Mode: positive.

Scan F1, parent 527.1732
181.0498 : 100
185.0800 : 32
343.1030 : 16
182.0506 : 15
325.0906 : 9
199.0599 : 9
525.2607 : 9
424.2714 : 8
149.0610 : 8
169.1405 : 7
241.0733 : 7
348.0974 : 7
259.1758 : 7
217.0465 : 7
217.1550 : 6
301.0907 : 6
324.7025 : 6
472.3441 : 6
Ion C24H31O13+, likely [M+H]+ of C24H30O13; structure open. Estimated probability 0.71. Elutes at 3.3 min.
Peak formulas, by exact mass: 149.0610 C9H9O2+; 181.0498 C9H9O4+; 185.0800 C9H13O4+; 199.0599 C9H11O5+; 241.0733 C11H13O6+; 301.0907 C13H17O8+; 325.0906 C15H17O8+; 343.1030 C15H19O9+
Ranked candidates for C24H30O13 [M+H]+: COc1cc(C(=O)OCC2OC(Oc3cc(OC)c(OC)c(OC)c3)C(O)C(O)C2O)cc(OC)c1O, p=20%; COc1cc(OC)c(OC2OC(COC(=O)c3cc(OC)c(O)c(OC)c3)C(O)C(O)C2O)c(OC)c1 (in silico), p=3%; something else, p=77%

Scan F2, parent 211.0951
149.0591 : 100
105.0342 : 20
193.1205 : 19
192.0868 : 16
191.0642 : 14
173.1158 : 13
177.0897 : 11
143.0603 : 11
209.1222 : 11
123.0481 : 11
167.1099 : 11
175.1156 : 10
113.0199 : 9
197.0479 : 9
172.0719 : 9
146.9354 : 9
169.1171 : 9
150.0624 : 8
Ion formula C11H15O4+; adduct and structure open. A better scan would help confirm this. Elutes at 3.3 min.

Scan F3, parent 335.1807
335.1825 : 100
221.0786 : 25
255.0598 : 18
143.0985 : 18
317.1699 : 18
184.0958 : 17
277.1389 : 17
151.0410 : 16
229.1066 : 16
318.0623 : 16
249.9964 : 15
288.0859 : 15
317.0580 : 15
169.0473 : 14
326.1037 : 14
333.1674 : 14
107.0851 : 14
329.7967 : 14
Tentative composition C17H28NaO5+. Another ion of the same compound would help confirm this. Much of the strong signal is not assigned to this ion. Elutes at 3.4 min.

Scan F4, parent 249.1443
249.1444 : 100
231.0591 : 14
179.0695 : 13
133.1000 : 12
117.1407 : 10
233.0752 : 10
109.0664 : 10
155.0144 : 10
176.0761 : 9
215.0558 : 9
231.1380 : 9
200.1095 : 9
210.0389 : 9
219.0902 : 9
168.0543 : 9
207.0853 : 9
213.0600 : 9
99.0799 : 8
Tentative composition C13H22NaO3+. Another ion of the same compound would help confirm this. Elutes at 3.4 min.

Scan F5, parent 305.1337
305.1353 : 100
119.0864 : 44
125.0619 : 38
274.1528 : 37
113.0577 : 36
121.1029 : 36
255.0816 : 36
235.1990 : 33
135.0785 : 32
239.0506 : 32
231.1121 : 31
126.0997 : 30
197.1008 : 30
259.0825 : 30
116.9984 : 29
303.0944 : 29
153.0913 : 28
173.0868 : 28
Tentative composition C15H22NaO5+. Another ion of the same compound would help confirm this. Much of the strong signal is not assigned to this ion. Elutes at 3.3 min.

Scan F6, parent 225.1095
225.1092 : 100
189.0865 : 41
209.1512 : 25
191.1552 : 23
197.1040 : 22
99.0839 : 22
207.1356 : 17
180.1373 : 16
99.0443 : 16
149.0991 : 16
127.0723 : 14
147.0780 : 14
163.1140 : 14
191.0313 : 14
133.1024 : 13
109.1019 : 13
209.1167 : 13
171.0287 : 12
Ion formula C10H18NaO4+; adduct and structure open. Another ion of the same compound would help confirm this. Elutes at 3.5 min.

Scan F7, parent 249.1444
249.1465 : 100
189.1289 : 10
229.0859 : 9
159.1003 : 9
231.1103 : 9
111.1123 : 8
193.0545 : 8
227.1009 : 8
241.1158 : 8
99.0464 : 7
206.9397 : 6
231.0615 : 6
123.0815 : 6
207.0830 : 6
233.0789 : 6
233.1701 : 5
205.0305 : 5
Tentative composition C13H22NaO3+. Another ion of the same compound would help confirm this. Elutes at 3.5 min.

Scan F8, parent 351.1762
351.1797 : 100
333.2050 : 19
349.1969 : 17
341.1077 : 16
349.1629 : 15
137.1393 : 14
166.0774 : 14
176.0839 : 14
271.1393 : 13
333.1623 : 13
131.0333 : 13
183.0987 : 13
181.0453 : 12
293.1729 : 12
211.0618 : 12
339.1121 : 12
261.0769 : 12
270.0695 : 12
Tentative composition C17H28NaO6+. The call may need more than this one scan. Elutes at 3.3 min.

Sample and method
Mass spectrometer: maXis
Run details: run type: blank; method: reverse phase C18, positive ESI, Maxis Impact II
Dataset: Lululemon clothes study
